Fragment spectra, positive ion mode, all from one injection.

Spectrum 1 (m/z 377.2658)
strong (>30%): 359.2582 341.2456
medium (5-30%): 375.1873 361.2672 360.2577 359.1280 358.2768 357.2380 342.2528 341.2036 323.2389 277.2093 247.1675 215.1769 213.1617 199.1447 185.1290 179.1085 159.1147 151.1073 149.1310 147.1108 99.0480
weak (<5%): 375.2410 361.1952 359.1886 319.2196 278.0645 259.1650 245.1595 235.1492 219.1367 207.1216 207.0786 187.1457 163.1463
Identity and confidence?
Ion formula probably C21H38NaO4+. Eluted at 236 s.

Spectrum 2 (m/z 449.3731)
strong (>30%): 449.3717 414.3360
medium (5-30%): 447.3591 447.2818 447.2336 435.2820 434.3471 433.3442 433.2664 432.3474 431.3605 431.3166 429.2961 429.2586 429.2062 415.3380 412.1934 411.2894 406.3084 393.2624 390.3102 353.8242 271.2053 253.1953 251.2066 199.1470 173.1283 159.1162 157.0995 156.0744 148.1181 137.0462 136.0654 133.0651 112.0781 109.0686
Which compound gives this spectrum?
Ion formula C27H49N2O3+; adduct and structure open. Eluted at 241 s.

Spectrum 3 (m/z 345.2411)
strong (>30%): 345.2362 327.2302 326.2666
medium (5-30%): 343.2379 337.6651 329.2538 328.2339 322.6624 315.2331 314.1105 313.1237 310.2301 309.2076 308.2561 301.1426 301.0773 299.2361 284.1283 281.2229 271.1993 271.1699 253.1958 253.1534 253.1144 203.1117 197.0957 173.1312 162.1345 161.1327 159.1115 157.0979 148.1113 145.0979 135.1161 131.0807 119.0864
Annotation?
Neutral losses: H2O to 327.2302, CH2O2 to 299.2361. Small ions: 173.1312 C13H17+, 135.1161 C10H15+, 131.0807 C5H11N2O2+. No confident formula. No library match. Eluted at 244 s.

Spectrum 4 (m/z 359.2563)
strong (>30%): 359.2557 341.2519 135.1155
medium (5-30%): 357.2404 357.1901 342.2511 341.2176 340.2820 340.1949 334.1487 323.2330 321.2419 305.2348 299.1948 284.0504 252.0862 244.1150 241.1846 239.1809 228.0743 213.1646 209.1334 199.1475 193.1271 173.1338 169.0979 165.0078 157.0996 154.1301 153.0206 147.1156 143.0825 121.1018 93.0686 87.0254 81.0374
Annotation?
Ion formula C23H35O3+; adduct and structure open. A better scan would help confirm this. Eluted at 238 s.

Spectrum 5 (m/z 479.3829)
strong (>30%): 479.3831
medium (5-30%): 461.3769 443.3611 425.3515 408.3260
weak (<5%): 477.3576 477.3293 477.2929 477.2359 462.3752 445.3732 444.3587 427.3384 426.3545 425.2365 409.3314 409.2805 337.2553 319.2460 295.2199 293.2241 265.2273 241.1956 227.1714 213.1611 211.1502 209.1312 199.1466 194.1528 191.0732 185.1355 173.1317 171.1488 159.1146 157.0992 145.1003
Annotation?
[M+H]+ of C28H50N2O4; probably Putrescine-CA, CC(CCC(=O)NCCCCN)C1CCC2C3C(O)CC4CC(O)CCC4(C)C3CC(O)C12C or a near isomer. Class: Steroids and steroid derivatives. Estimated probability 0.86. Eluted at 244 s.
Ranked candidates for C28H50N2O4 [M+H]+: Putrescine-CA, CC(CCC(=O)NCCCCN)C1CCC2C3C(O)CC4CC(O)CCC4(C)C3CC(O)C12C, p=0.47; CC(CCC(=O)NCCCCN)C1CCC2C3C(O)C(O)C4CC(O)CCC4(C)C3CCC12C (in silico), p=0.03; other, p=0.50
Fragment ions: 145.1003 C11H13+; 171.1488 C9H19N2O+; 173.1317 C13H17+; 194.1528 C12H20NO+; 199.1466 C15H19+; 209.1312 C16H17+; 265.2273 C16H29N2O+; 408.3260 C28H42NO+ (loss of H9NO3); 425.3515 C28H45N2O+ (loss of 3 H2O); 443.3611 C28H47N2O2+ (loss of 2 H2O); 479.3831 C28H51N2O4+ precursor

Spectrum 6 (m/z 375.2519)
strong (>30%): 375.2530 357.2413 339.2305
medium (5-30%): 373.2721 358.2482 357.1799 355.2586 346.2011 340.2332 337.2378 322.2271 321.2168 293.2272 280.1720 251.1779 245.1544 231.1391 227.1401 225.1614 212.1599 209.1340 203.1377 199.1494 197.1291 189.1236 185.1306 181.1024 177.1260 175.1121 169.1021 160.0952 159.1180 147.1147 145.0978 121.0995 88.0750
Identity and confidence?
Ion formula C23H35O4+; adduct and structure open. Eluted at 232 s.

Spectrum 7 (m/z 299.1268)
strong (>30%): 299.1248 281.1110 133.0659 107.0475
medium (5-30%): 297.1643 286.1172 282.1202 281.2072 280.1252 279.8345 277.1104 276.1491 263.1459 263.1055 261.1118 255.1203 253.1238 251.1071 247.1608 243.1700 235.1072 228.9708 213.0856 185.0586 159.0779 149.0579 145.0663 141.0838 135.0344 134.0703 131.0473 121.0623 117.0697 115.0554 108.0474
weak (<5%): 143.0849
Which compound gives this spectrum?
[M+H]+ of C18H18O4; best candidate, uncertain: Enterolactone, O=C1OCC(Cc2cccc(O)c2)C1Cc1cccc(O)c1. Much of the strong signal is not assigned to this ion. Eluted at 248 s.

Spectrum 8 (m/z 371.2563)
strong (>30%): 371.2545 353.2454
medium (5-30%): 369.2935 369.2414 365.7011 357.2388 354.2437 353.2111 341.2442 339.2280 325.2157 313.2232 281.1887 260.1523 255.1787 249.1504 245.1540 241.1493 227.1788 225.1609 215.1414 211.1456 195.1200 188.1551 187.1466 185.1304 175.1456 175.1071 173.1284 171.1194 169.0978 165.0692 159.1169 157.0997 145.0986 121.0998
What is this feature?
Neutral losses: H2O to 353.2454, CH2O to 341.2442. Small ions: 159.1169 C12H15+. No confident formula. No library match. Eluted at 232 s.

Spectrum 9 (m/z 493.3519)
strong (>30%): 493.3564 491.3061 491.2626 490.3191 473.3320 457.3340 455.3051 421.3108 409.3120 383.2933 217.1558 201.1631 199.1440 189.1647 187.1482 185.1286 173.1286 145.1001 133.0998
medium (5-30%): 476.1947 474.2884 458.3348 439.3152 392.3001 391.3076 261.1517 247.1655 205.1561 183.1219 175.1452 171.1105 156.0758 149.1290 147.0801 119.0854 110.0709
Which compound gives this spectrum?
Ion formula probably C29H49O6+. Much of the strong signal is not assigned to this ion. Eluted at 245 s.

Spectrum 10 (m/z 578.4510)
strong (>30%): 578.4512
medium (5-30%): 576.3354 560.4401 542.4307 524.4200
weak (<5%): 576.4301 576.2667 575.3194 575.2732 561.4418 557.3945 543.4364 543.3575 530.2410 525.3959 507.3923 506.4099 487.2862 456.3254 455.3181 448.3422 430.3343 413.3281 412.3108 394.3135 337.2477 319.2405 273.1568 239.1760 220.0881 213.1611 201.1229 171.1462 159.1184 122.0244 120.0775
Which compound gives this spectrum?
Ion formula probably C33H60N3O5+. Eluted at 247 s.

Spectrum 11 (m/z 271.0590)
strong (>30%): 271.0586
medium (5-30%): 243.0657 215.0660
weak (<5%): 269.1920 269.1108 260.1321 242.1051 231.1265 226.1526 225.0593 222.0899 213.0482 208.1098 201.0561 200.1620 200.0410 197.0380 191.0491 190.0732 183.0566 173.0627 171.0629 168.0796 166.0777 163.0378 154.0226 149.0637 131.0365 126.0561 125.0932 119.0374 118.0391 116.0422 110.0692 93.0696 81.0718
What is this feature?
Ion formula C15H11O5+; adduct and structure open. A better scan would help confirm this. Eluted at 237 s.

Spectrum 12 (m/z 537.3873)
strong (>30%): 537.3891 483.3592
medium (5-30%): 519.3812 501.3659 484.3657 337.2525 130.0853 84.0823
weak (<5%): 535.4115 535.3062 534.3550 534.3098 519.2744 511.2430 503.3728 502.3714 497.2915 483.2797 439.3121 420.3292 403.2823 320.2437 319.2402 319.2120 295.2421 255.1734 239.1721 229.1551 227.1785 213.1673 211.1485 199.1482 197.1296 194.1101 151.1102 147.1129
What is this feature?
Ion formula probably C30H53N2O6+. A better scan would help confirm this. Eluted at 247 s.

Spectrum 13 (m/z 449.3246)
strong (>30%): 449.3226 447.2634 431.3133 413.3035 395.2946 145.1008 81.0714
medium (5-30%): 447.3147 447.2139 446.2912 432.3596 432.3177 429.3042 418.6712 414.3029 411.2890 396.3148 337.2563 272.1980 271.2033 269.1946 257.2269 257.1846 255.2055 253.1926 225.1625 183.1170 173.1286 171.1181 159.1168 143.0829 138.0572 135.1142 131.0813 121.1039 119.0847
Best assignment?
Ion formula C27H45O5+; adduct and structure open. Eluted at 235 s.

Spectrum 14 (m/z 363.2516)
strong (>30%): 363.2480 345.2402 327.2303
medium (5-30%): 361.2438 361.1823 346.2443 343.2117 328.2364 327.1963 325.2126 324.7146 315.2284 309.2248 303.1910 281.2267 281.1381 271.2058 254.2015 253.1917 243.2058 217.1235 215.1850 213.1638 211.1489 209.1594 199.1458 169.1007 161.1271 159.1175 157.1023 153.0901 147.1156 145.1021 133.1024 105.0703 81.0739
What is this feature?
Ion formula C22H35O4+; adduct and structure open. Eluted at 245 s.

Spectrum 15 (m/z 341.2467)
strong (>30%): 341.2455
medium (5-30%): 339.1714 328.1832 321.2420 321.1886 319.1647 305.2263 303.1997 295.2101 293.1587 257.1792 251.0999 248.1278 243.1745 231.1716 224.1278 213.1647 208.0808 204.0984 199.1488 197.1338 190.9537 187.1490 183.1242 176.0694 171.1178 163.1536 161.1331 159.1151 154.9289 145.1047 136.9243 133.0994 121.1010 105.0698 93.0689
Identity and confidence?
Ion formula probably C23H33O2+. A better scan would help confirm this. Eluted at 238 s.

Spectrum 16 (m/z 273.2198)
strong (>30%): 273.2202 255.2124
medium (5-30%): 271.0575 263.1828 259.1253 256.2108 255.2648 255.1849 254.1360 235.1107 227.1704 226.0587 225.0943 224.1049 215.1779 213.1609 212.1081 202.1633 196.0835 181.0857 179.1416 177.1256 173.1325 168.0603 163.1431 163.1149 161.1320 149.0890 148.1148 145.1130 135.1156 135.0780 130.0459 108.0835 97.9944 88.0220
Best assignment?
Ion formula C19H29O+; adduct and structure open. A better scan would help confirm this. Eluted at 240 s.

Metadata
Sample origin: Mus musculus
Mass spectrometer: Bruker impact HD (Q-TOF)
Preparation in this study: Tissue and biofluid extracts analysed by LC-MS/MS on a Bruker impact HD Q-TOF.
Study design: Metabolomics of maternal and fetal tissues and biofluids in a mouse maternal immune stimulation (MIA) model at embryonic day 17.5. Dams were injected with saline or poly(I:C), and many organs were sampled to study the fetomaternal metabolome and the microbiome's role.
Time: embryonic day 17.5
Material: feces
Treatment: saline (vehicle control)
Project: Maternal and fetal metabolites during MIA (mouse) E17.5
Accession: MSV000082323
